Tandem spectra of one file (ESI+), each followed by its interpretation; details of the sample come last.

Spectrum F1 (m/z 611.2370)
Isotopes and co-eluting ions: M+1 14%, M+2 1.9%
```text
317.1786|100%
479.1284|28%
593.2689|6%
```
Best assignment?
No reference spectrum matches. Formula candidates: C33H34F3N2O6+ (77% of fragment height); C36H36FN2O4S+ (77% of fragment height). If right, neutral C33H33F3N2O6, [M+H]+. RT 2628 s. Collision energy 35.

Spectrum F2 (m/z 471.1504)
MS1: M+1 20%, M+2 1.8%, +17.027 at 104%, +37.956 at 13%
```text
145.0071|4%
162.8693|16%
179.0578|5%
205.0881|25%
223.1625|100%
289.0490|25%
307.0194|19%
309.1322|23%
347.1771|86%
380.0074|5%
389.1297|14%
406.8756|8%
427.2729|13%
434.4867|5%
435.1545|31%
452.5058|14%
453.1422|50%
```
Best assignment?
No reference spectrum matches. Formula: undetermined. RT 2688 s. Collision energy 35.

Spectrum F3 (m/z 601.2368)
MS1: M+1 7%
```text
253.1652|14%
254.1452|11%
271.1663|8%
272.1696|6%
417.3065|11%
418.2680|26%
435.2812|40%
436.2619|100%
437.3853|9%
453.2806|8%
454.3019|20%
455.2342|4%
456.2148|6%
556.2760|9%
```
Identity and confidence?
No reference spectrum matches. Formula candidates: C26H43N4O6P2S+ (82% of fragment height). RT 2904 s. Collision energy 35.

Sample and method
Listed for the study as a whole: Petroselinum crispum, blank sample
Instrument: LTQ-FT (Thermo Fisher Scientific)
Sample metadata: treatment: cultivation shelf grown, 15N labeled; tissue: shoot; organism: Petroselinum crispum; cultivar: Paramount
Study: LC-MS analysis of parsley
Repository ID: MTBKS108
